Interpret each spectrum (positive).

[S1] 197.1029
179.093 100 C8H11N4O+ loss of H2O
137.082 80 C6H9N4+ loss of C2H4O2
155.093 54 C6H11N4O+ loss of C2H2O
113.083 50 C4H9N4+ loss of C4H4O2
197.104 21 C8H13N4O2+ precursor
112.087 16 C5H10N3+ loss of C3H3NO2
153.113 15 C7H13N4+ loss of CO2
138.104 10 C7H12N3+ loss of CHNO2
111.092 10 C6H11N2+ loss of C2H2N2O2
95.087 9
180.098 9
96.057 8
95.062 7
110.073 7
138.087 7
100.077 6
155.131 6
113.109 6 C6H13N2+ loss of C2N2O2
85.077 6 C4H9N2+
109.077 5 C6H9N2+ loss of C2H4N2O2
114.104 5 C5H12N3+ loss of C3HNO2
97.077 5 C5H9N2+
181.147 5
138.067 3
81.071 3
83.087 3
126.104 3
125.004 2
154.099 2
111.081 2
179.130 2
114.087 2
84.961 2
156.097 2
114.129 2
83.061 2
Likely formula C8H12N4O2 ([M+H]+, ion C8H13N4O2+). RT 4.8 min.

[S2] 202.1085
161.082 100 C8H9N4+ loss of C2H3N
179.093 27
202.109 25 C10H12N5+ precursor
120.057 12
162.087 10
118.087 6
175.100 6
139.983 3
83.061 3
81.046 3
134.072 3
111.046 3
155.072 3
122.072 2
97.077 2
180.098 2
Ion formula C10H12N5+; adduct and structure open. This scan alone may not settle the call. RT 4.8 min.

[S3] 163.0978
163.098 100 C8H11N4+ precursor
122.072 97 C6H8N3+ loss of C2H3N
139.982 82
116.966 44
123.080 29 C6H9N3+•
81.045 27 C4H5N2+ loss of C4H6N2
136.087 25 C7H10N3+ loss of HCN
105.034 21
83.061 21 C4H7N2+ loss of C4H4N2
124.087 20 C6H10N3+ loss of C2HN
100.025 20
95.061 18 C5H7N2+ loss of C3H4N2
140.082 16
107.061 15 C6H7N2+ loss of C2H4N2
148.088 14
123.068 13 C5H7N4+ loss of C3H4
121.065 12
113.965 12
131.976 12
121.078 12
82.054 12
120.057 11 C6H6N3+ loss of C2H5N
97.077 11 C5H9N2+ loss of C3H2N2
123.093 11
80.946 10
118.036 10
109.077 9 C6H9N2+ loss of C2H2N2
140.983 9
111.093 5
138.104 5
96.057 5 C4H6N3+ loss of C4H5N
125.096 4
98.072 4 C4H8N3+ loss of C4H3N
110.072 4 C5H8N3+ loss of C3H3N
140.031 4
87.045 4
Ion formula C8H11N4+; adduct and structure open. This scan alone may not settle the call. RT 4.8 min.

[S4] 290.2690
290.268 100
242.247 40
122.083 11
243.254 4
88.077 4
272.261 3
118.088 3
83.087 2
Tentative composition C16H36NO3+. This spectrum alone may not be enough to confirm it. RT 4.8 min.

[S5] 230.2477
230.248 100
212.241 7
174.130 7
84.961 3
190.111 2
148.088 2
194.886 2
Tentative composition C14H32NO+. RT 4.8 min.

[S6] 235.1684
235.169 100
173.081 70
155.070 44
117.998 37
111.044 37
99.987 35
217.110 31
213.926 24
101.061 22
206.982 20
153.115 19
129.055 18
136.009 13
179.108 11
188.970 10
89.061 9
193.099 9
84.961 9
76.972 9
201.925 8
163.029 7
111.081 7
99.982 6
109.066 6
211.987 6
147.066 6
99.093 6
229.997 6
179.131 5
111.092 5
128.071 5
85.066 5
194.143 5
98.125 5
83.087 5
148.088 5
Tentative composition C15H23O2+. This spectrum alone may not be enough to confirm it. Some main peaks are unassigned, so the spectrum may be mixed. RT 4.9 min.

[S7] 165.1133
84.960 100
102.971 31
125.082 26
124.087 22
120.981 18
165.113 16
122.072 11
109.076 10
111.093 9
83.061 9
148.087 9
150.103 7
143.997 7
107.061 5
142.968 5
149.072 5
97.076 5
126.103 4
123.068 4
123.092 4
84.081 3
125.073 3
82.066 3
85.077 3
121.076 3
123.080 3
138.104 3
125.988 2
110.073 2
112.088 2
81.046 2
Tentative composition C8H13N4+. Some main peaks are unassigned, so the spectrum may be mixed. RT 4.9 min.

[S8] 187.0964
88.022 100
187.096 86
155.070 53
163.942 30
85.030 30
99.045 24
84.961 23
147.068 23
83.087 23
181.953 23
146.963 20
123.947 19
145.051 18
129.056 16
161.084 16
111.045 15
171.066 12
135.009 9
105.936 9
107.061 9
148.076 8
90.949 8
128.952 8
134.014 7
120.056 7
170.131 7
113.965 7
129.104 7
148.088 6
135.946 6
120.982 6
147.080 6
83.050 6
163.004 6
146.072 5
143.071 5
Tentative composition C8H12N4Na+. Another ion of the same compound would help confirm this. Some main peaks are unassigned, so the spectrum may be mixed. RT 4.9 min.

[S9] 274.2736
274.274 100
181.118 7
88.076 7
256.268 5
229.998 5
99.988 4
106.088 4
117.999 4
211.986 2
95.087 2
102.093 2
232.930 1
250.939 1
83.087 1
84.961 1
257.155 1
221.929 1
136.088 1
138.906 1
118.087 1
Ion formula C16H36NO2+; adduct and structure open. RT 5.0 min.

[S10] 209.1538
209.154 100 C13H21O2+ precursor
103.076 35 C5H11O2+
89.060 22
84.961 16
95.087 13 C7H11+
111.093 12
81.071 10 C6H9+
133.087 9
124.088 7
151.099 5
109.102 5 C8H13+
149.072 5
193.146 5
109.077 4
83.087 4 C6H11+
114.104 4
83.061 4
110.073 4
149.061 4
107.087 4 C8H11+
165.115 4
97.077 3
167.131 3
163.988 3
152.119 3
125.072 3
125.109 3
150.066 3
150.104 3
93.071 3 C7H9+
126.103 3
121.077 3
152.083 3
193.110 3
203.940 3
97.992 3
Ion formula C13H21O2+; adduct and structure open. This scan alone may not settle the call. RT 5.0 min.

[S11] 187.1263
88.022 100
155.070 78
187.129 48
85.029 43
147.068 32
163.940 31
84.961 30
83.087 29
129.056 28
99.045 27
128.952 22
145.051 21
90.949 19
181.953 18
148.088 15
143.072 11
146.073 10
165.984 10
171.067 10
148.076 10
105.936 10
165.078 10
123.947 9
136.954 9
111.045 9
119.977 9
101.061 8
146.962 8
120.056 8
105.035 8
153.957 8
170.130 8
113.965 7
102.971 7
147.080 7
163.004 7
Tentative composition C9H19N2S+. This spectrum alone may not be enough to confirm it. Some main peaks are unassigned, so the spectrum may be mixed. RT 5.0 min.

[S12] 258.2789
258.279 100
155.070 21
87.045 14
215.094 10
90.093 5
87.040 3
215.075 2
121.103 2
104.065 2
Tentative composition C16H36NO+. This scan alone may not settle the call. RT 5.0 min.

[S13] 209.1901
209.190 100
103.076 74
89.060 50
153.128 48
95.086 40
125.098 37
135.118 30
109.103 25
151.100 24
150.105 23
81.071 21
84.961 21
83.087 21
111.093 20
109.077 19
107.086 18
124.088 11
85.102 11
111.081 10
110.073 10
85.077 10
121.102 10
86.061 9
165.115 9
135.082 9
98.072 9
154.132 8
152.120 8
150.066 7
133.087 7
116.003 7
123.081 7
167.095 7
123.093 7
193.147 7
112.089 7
Ion formula C14H25O+; adduct and structure open. RT 5.1 min.

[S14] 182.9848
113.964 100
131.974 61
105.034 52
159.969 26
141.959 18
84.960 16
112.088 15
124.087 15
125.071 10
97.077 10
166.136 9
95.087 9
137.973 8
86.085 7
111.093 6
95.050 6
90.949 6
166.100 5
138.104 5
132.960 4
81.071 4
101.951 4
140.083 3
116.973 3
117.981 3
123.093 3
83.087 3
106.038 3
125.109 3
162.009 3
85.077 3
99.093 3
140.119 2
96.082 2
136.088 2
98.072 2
Reads as inorganic or metal-containing ion. RT 5.1 min.

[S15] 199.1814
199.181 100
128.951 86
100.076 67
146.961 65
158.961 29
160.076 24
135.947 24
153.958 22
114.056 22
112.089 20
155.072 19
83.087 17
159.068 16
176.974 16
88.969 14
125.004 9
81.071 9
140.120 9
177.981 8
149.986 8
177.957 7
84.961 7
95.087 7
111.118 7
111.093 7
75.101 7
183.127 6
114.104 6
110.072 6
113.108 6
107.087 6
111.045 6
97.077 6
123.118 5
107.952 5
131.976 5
Tentative composition C11H23N2O+. This spectrum alone may not be enough to confirm it. Some main peaks are unassigned, so the spectrum may be mixed. RT 5.1 min.

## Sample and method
Mass spectrometer: Q Exactive
Preparation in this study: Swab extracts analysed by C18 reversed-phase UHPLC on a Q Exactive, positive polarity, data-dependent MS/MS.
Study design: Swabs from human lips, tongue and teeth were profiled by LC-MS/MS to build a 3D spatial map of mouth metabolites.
Sample: run type: standard; method: C18 RP-UHPLC, Q Exactive, positive mode
Study: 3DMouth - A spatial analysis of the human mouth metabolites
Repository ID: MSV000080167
